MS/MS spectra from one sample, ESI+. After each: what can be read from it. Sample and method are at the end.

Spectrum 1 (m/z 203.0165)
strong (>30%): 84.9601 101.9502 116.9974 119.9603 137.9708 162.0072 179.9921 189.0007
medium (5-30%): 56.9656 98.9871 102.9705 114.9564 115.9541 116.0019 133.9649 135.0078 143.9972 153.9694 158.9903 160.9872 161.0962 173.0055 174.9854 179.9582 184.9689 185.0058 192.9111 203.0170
Likely inorganic or metal-containing ion. Confidence 0.65. Elutes at 20 s.

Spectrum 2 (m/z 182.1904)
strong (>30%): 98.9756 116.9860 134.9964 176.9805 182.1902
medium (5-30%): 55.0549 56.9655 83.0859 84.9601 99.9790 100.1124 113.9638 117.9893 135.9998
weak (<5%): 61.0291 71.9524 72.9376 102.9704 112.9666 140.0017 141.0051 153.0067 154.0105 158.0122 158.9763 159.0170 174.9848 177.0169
Ion C12H24N+, likely [M+H]+ of C12H23N; structure open. Much of the strong signal is not assigned to this ion. Elutes at 41 s.

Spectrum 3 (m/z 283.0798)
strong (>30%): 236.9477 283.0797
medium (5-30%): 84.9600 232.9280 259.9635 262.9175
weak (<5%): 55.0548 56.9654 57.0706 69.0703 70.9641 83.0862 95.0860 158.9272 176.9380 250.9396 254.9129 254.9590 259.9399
Ion formula C12H12N4NaO3+; adduct and structure open. Another ion of the same compound would help confirm this. Elutes at 181 s.

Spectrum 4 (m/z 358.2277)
strong (>30%): 358.2270 [C24H28N3+ (precursor)]
medium (5-30%): 136.0756 195.0917 [C13H11N2+ (loss of C11H17N)] 342.1955 [C23H24N3+ (loss of CH4)]
weak (<5%): 92.0498 [C6H6N+] 104.0495 [C7H6N+] 237.1377 [C16H17N2+ (loss of C8H11N)] 313.1707 326.1274 343.2036 [C23H25N3+•]
Tentative composition C24H28N3+. Confidence 0.63. Elutes at 337 s.
Ranked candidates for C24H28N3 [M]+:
CNc1ccc(C(=C2C=CC(=[N+](C)C)C=C2)c2ccc(N(C)C)cc2)cc1: 30%
none of these: 70%

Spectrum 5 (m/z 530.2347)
strong (>30%): 530.2333 [C36H28N5+ (precursor)]
medium (5-30%): 427.1906 [C29H23N4+ (loss of C7H5N)] 452.1855 [C30H22N5+ (loss of C6H6)]
weak (<5%): 70.9393 74.0003 136.0450 258.1016 [C17H12N3+] 323.2237 334.1338 [C23H16N3+ (loss of C13H12N2)] 335.1405 [C23H17N3+•] 346.1340 [C24H16N3+ (loss of C12H12N2)] 349.1431 350.1519 359.1270 360.1338 361.1439 [C24H17N4+ (loss of C12H11N)] 375.1463 376.1537 437.1735 438.1717 [C29H20N5+ (loss of C7H8)] 453.1923
Ion formula C36H28N5+; adduct and structure open. Class: Diazanaphthalenes. Confidence 0.95. Elutes at 409 s.
Ranked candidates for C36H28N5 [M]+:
2-N,3-N,7-N,5-tetraphenylphenazin-5-ium-2,3,7-triamine, c1ccc(Nc2ccc3nc4cc(Nc5ccccc5)c(Nc5ccccc5)cc4[n+](-c4ccccc4)c3c2)cc1: 30%
none of these: 70%

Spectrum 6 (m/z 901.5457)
strong (>30%): 545.2173 [C33H29N4O4+] 605.2388 [C35H33N4O6+]
medium (5-30%): 471.2171 499.2115 517.2242 529.2239 573.2112 [C34H29N4O5+] 623.2479 [C35H35N4O7+]
weak (<5%): 415.1915 489.2259 501.2306 535.2363
Ion C55H73N4O7+, likely [M+H]+ of C55H72N4O7; structure open. Confidence 0.85. Elutes at 552 s.
Ranked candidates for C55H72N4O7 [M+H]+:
C=Cc1c(C)c2cc3nc(c4c5[nH]c(cc6nc(cc1[nH]2)C(C=O)=C6CC)c(C)c5C(=O)C4(O)C(=O)OC)C(CCC(=O)OCC=C(C)CCCC(C)CCCC(C)CCCC(C)C)C3C: 30%
C=Cc1c(C)c2cc3nc(c4c5[nH]c(cc6nc(cc1[nH]2)C(C=O)=C6CC)c(C)c5C(=O)C4C(=O)OC)C(CCC(=O)OCC=C(C)CCCC(C)CCCC(C)CCCC(C)C)C3(C)O (in silico): 3%
none of these: 67%

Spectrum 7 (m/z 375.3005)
strong (>30%): 256.2629 [C16H34NO+ (loss of C7H5NO)]
medium (5-30%): 57.0705 [C4H9+] 88.0762 [C4H10NO+] 94.0655 [C6H8N+] 137.0709 [C7H9N2O+] 198.9698 221.9863 375.2994 [C23H39N2O2+ (precursor)]
weak (<5%): 71.0860 74.0605 [C3H8NO+] 85.1015 90.9770 102.0915 198.1515 232.1832
Ion C23H39N2O2+, likely [M+H]+ of C23H38N2O2; structure open. Confidence 0.79. Elutes at 553 s.
Ranked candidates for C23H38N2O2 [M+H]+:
N-[(E)-(4-hydroxyphenyl)methylideneamino]hexadecanamide, CCCCCCCCCCCCCCCC(=O)NN=Cc1ccc(O)cc1: 16%
4-(hexadecanoylamino)benzamide, CCCCCCCCCCCCCCCC(=O)Nc1ccc(C(N)=O)cc1: 15%
N-[(E)-(2-hydroxyphenyl)methylideneamino]hexadecanamide, CCCCCCCCCCCCCCCC(=O)NN=Cc1ccccc1O: 6%
none of these: 63%

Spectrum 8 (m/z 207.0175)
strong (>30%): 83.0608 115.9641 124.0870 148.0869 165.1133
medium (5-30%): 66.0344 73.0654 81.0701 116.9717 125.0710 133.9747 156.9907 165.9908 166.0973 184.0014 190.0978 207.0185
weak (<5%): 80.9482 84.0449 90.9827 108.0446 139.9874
Small ions: 83.0608 C4H7N2+, 66.0344 C4H4N+. Elutes at 555 s.

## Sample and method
Acquired on: Q Exactive Plus
Sample metadata: extract: methanol/dichloromethane/ethyl acetate/acetonitrile 1:1:1:1; material: backyard soil; setting: city: Oklahoma City; state: OK; method: C18 reverse phase, positive mode, Q Exactive Plus
Project: Universtiy of Oklahoma USA soils 2019
Keywords: soil, citizen science
